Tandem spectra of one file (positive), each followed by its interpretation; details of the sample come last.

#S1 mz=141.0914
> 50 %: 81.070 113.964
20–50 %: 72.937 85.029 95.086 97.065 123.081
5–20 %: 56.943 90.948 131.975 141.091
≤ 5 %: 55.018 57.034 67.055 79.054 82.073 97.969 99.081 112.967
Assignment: Ion formula C8H13O2+; adduct and structure open. tR 1.5 min.

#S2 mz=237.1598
> 50 %: 237.160 [precursor]
5–20 %: 60.081 [C3H10N+] 86.097 [C5H12N+] 87.044 [C4H7O2+] 89.060 90.977 109.065 [C7H9O+] 135.044 [C8H7O2+] 151.123 [C9H15N2+]
≤ 5 %: 58.066 [C3H8N+] 73.029 [C3H5O2+] 91.890 97.072 101.060 [C5H9O2+] 105.034 [C7H5O+] 120.149 126.128 [C8H16N+] 133.086 137.097 [C9H13O+] 157.817 159.116 [C12H15+] 161.060 163.075 [C10H11O2+] 165.054 178.087 [C10H12NO2+] 194.118 [C11H16NO2+] 220.097 220.133 [C13H18NO2+]
Assignment: Ion formula probably C13H21N2O2+. tR 1.6 min.

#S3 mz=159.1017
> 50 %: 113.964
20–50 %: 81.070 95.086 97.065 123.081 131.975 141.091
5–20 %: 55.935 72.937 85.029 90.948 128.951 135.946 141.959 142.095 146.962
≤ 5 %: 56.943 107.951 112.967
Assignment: C8H15O3+; most likely C8H14O3 as [M+H]+. No structure assigned. Some main peaks are unassigned, so the spectrum may be mixed. tR 1.6 min.

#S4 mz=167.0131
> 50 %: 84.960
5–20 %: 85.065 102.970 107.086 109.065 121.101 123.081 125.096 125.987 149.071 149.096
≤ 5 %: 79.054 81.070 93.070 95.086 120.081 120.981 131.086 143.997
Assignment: Reads as calcium adduct ion (CaC5H7N2O2+). tR 1.6 min.

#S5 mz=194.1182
> 50 %: 135.044 [C8H7O2+] 194.118 [precursor]
20–50 %: 89.060
5–20 %: 58.066 [C3H8N+] 73.029 [C3H5O2+] 107.086 [C8H11+] 109.959 133.086 141.971 149.060 [C9H9O2+] 149.096 [C10H13O+] 170.973
≤ 5 %: 91.891 93.070 [C7H9+] 105.070 [C8H9+] 107.049 [C7H7O+] 109.065 [C7H9O+] 113.941 121.065 [C8H9O+] 121.101 [C9H13+] 135.081 [C9H11O+] 135.092 136.048 142.978 149.962 152.071 [C8H10NO2+] 172.978 177.091 [C11H13O2+]
Assignment: Ion formula probably C11H16NO2+. tR 1.6 min.

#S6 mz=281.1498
> 50 %: 96.044 [C5H6NO+] 281.149 [precursor]
5–20 %: 69.070 [C5H9+] 87.044 [C4H7O2+] 88.039 [C3H6NO2+] 90.055 [C3H8NO2+] 91.891 119.086 [C9H11+] 147.092 [C9H11N2+] 265.141
≤ 5 %: 70.066 [C4H8N+] 72.921 72.976 93.070 [C7H9+] 95.086 [C7H11+] 103.937 112.847 165.957
Assignment: Ion formula probably C14H21N2O4+. tR 1.6 min.

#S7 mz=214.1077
> 50 %: 102.055 [C4H8NO2+]
20–50 %: 71.049 [C4H7O+] 74.060 [C3H8NO+] 113.060 [C6H9O2+]
5–20 %: 56.050 [C3H6N+] 70.065 [C4H8N+] 81.070 [C6H9+] 84.045 [C4H6NO+] 88.076 [C4H10NO+] 93.070 [C7H9+] 95.049 [C6H7O+] 95.086 [C7H11+] 97.065 [C6H9O+] 98.060 [C5H8NO+] 99.044 [C5H7O2+] 103.059 109.065 [C7H9O+] 123.081 [C8H11O+] 125.060 [C7H9O2+] 133.101 141.055 [C7H9O3+] 151.076 [C9H11O2+] 156.102 [C8H14NO2+] 168.102 [C9H14NO2+] 169.086 [C9H13O3+] 172.978 196.061 214.108 [precursor]
Assignment: [M+H]+ of C10H15NO4; a weak lead is 3-oxo-C6-homoserine lactone, CCCC(=O)CC(=O)NC1CCOC1=O or something close to it. tR 1.7 min.
Possible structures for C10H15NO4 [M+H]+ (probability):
- 3-oxo-C6-homoserine lactone, CCCC(=O)CC(=O)NC1CCOC1=O: 32%
- 3-oxo-N-[(3R)-5-oxooxolan-3-yl]hexanamide, CCCC(=O)CC(=O)NC1COC(=O)C1: 7%
- C#CCCCC(=O)NC(C(=O)O)C(C)O (in silico): 5%
- CCCC(=O)C1=C(O)C(CCO)NC1=O: 3%
- something else: 53%

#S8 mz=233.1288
> 50 %: 102.055 [C4H8NO2+] 188.071 [C11H10NO2+]
20–50 %: 146.060 [C9H8NO+]
5–20 %: 189.074 233.129 [precursor]
≤ 5 %: 144.081
Assignment: [M+H]+ of C13H16N2O2, probably 2-(dimethylamino)-3-(1H-indol-3-yl)propanoic acid, CN(C)C(Cc1c[nH]c2ccccc12)C(=O)O. tR 1.7 min.
Possible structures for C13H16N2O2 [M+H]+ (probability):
- 2-(dimethylamino)-3-(1H-indol-3-yl)propanoic acid, CN(C)C(Cc1c[nH]c2ccccc12)C(=O)O: 78%
- something else: 22%

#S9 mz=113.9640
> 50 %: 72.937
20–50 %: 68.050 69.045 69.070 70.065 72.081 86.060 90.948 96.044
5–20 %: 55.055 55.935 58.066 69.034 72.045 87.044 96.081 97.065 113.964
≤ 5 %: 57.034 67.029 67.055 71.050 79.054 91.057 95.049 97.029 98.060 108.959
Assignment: Reads as iron adduct ion (FeC2H4NO+). tR 1.7 min.

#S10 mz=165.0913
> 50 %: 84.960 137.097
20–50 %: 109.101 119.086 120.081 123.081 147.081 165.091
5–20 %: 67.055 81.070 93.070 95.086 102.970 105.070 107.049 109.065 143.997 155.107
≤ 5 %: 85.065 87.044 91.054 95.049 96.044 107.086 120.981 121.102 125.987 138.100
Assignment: Losses from the precursor: H2O to 147.081, CO to 137.097, C2H2O to 123.081, CH2O2 to 119.086. Fragments with one fitting formula: 137.097 C9H13O+, 123.081 C8H11O+, 120.081 C8H10N+, 119.086 C9H11+, 109.101 C8H13+, 109.065 C7H9O+, 107.049 C7H7O+, 105.070 C8H9+, 95.086 C7H11+, 93.070 C7H9+, 81.070 C6H9+, 67.055 C5H7+. tR 1.7 min.

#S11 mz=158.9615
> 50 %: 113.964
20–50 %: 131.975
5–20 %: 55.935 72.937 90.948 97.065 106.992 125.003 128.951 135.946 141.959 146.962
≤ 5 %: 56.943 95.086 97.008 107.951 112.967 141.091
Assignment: Reads as inorganic or metal-containing ion. tR 1.7 min.

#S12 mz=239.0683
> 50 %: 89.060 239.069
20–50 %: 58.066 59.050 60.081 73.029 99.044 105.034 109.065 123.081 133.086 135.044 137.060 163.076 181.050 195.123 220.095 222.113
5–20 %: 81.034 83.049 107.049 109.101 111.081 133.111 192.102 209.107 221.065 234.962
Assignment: Fragments with one fitting formula: 133.086 C6H13O3+, 111.081 C7H11O+, 109.065 C7H9O+, 107.049 C7H7O+, 99.044 C5H7O2+, 89.060 C4H9O2+, 83.049 C5H7O+, 81.034 C5H5O+, 73.029 C3H5O2+, 60.081 C3H10N+, 59.050 C3H7O+, 58.066 C3H8N+. tR 1.7 min.

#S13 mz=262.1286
> 50 %: 86.060 [C4H8NO+] 104.053 202.108 [C9H16NO4+] 220.118 [C9H18NO5+]
20–50 %: 56.050 [C3H6N+] 100.076 [C5H10NO+] 101.060 [C5H9O2+] 144.102 [C7H14NO2+] 156.102 [C8H14NO2+] 209.118 262.129 [precursor]
5–20 %: 87.044 [C4H7O2+] 95.050 [C6H7O+] 132.081 [C9H10N+] 138.890 149.097 [C10H13O+] 151.076 [C9H11O2+] 157.105 167.107 [C10H15O2+] 169.086 [C9H13O3+] 174.017 176.190 184.098 [C9H14NO3+] 188.071 191.018 191.108 212.105 227.128
Assignment: Ion formula probably C11H20NO6+. tR 1.7 min.

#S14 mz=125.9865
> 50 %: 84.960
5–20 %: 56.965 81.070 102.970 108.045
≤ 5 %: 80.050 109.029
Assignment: Reads as calcium adduct ion (CaC3H4NO2+). tR 1.7 min.

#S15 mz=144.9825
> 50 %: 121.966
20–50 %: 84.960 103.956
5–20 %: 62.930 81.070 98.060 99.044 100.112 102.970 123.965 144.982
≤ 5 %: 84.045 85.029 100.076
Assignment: Reads as inorganic or metal-containing ion. A better scan would help confirm this. tR 1.7 min.

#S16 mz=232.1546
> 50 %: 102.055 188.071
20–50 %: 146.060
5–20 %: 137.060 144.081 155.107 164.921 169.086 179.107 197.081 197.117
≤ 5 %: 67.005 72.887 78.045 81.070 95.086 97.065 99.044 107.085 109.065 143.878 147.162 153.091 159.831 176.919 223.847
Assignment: Ion formula probably C11H22NO4+. tR 1.8 min.

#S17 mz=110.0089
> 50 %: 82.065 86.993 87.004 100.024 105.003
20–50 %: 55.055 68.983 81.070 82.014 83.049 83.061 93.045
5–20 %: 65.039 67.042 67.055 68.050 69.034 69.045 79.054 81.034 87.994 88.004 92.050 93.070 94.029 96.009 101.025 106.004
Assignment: Reads as magnesium adduct ion (MgC3H4NO2+). tR 1.8 min.

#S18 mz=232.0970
> 50 %: 232.097 [precursor]
5–20 %: 102.055 [C4H8NO2+] 146.060 [C9H8NO+] 188.071 [C11H10NO2+]
≤ 5 %: 69.070 [C5H9+] 81.070 [C6H9+] 84.044 [C4H6NO+] 90.055 [C3H8NO2+] 95.049 [C6H7O+] 95.086 [C7H11+] 97.065 [C6H9O+] 99.044 [C5H7O2+] 102.109 109.065 [C7H9O+] 113.060 [C6H9O2+] 123.081 [C8H11O+] 127.076 [C7H11O2+] 137.060 [C8H9O2+] 148.061 151.076 [C9H11O2+] 164.921 169.087 179.071 [C10H11O3+] 179.107 188.107 [C12H14NO+] 197.082 208.955 214.960
Assignment: Ion formula probably C13H14NO3+. tR 1.8 min.

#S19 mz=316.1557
> 50 %: 87.044 [C4H7O2+] 316.154 [precursor]
20–50 %: 86.097 [C5H12N+] 119.086 [C9H11+] 149.060 [C9H9O2+] 216.102 [C13H14NO2+] 217.123 [C14H17O2+]
5–20 %: 95.086 [C7H11+] 97.065 [C6H9O+] 107.086 [C8H11+] 115.076 [C6H11O2+] 116.071 [C5H10NO2+] 123.081 [C8H11O+] 129.848 135.081 [C9H11O+] 161.133 [C12H17+] 167.107 [C10H15O2+] 175.097 [C8H15O4+] 175.112 [C12H15O+] 185.084 197.210 199.181 216.124 [C10H18NO4+] 235.133 [C14H19O3+] 263.128 [C15H19O4+] 281.140 299.102 299.149
Assignment: Ion formula probably C18H22NO4+. A better scan would help confirm this. tR 1.8 min.

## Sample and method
Organism or sample type: Homo sapiens
Acquired on: Q Exactive
Study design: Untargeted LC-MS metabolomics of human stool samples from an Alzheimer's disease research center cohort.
This injection: material: stool
Dataset: U19 Stanford ADRC Samples
